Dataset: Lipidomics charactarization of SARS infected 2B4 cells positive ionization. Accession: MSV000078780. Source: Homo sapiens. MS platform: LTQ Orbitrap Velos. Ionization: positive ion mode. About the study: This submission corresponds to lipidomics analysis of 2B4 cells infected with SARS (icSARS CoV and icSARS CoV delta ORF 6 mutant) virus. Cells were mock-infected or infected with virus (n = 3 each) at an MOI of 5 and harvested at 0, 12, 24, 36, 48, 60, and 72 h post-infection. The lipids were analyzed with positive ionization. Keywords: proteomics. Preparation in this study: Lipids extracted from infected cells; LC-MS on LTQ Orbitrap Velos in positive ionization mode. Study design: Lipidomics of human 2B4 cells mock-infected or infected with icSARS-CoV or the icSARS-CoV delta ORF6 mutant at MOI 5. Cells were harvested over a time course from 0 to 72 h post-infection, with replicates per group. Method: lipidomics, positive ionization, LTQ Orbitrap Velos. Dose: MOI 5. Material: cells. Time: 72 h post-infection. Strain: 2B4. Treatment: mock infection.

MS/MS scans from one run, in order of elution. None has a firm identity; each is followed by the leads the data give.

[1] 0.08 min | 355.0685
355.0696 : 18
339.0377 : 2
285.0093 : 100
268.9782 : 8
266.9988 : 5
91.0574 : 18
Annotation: Reads as siloxane background ion. Estimated probability 0.95.

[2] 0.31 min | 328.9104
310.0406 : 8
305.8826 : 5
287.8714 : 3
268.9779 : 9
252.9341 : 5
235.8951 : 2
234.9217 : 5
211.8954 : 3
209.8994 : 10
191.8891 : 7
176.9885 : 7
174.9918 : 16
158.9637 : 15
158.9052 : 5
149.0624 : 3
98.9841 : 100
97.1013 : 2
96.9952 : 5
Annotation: Reads as inorganic or metal-containing ion. Estimated probability 0.65.

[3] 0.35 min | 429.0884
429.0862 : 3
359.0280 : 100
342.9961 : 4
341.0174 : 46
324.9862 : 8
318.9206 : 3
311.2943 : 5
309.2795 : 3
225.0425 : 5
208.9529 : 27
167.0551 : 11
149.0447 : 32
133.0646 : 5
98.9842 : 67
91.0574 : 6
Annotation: Reads as siloxane background ion. Estimated probability 0.95.

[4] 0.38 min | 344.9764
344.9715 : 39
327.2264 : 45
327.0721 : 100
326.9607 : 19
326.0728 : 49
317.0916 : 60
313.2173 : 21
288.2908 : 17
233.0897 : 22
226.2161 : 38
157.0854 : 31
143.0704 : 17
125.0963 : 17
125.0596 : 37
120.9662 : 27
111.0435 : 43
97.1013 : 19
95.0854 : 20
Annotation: Small ions: 125.0963 C8H13O+, 97.1013 C7H13+, 95.0854 C7H11+.

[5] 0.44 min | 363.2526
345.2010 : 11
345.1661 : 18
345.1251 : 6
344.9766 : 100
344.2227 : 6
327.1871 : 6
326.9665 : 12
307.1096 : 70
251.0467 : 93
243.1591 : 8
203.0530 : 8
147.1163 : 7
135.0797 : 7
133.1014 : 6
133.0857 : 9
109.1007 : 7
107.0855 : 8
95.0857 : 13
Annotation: Tentative composition C22H35O4+. A better scan would help confirm this.

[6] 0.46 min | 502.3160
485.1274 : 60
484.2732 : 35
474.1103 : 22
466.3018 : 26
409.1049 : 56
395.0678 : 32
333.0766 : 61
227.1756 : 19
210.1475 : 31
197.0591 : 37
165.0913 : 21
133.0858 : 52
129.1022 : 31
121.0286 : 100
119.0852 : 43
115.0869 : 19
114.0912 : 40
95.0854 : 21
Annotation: Tentative composition C29H44NO6+. A better scan would help confirm this.

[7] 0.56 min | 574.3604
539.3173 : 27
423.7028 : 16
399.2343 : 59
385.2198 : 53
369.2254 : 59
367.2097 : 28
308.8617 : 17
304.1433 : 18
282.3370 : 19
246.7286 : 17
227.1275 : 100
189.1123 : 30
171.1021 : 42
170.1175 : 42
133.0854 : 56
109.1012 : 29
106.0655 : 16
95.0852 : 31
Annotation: Small ions: 171.1021 C9H15O3+, 170.1175 C9H16NO2+, 95.0852 C7H11+.

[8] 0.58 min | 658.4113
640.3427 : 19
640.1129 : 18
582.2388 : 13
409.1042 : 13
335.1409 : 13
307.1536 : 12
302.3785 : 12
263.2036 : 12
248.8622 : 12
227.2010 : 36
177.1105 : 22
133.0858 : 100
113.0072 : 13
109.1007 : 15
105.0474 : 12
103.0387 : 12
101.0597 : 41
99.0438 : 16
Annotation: Small ions: 109.1007 C8H13+, 103.0387 C4H7O3+, 101.0597 C5H9O2+.

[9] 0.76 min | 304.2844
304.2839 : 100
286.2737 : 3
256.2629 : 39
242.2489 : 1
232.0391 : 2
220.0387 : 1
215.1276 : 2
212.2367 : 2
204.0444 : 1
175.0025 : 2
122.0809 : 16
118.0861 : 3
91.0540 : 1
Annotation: Tentatively N,N-bis(2-hydroxyethyl)tridecan-1-amine oxide, CCCCCCCCCCCCC[N+]([O-])(CCO)CCO or a related isomer (C17H37NO3, [M+H]+). Class: Organonitrogen compounds. Estimated probability 0.52.
Ranked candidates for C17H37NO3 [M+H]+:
- N,N-bis(2-hydroxyethyl)tridecan-1-amine oxide, CCCCCCCCCCCCC[N+]([O-])(CCO)CCO (0.39)
- none of these (0.61)

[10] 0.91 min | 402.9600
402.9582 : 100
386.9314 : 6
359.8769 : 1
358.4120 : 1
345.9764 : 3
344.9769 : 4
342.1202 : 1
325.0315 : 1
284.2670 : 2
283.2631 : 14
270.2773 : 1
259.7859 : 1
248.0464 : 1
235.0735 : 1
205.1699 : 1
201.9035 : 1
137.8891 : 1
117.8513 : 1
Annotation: Reads as inorganic or metal-containing ion. A better scan would help confirm this. Estimated probability 0.76.

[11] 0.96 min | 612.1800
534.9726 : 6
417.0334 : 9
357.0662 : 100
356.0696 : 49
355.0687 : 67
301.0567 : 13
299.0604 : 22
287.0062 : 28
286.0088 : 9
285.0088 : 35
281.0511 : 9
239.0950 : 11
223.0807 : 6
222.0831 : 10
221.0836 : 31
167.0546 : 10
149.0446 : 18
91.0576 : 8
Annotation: Reads as siloxane background ion. A better scan would help confirm this. Estimated probability 0.86.

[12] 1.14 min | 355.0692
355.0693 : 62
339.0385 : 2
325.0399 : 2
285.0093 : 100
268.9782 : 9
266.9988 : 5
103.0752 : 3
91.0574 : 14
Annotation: Reads as siloxane background ion. Estimated probability 0.95.

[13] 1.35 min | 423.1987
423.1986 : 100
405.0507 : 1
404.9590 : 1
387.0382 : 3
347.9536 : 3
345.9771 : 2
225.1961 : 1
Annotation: Tentative composition C20H32NaO8+. Another ion of the same compound would help confirm this.

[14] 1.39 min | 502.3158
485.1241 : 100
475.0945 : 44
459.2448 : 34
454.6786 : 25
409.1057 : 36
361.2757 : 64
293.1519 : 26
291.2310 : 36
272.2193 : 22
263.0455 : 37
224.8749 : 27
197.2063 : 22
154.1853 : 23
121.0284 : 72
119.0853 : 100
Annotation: Tentative composition C29H44NO6+. A better scan would help confirm this.

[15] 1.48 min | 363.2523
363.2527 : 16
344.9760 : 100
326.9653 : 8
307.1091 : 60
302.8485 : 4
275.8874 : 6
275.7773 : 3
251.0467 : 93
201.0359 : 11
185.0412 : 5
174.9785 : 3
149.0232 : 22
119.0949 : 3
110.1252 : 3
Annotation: Tentative composition C22H35O4+. Some main peaks are unassigned, so the spectrum may be mixed.
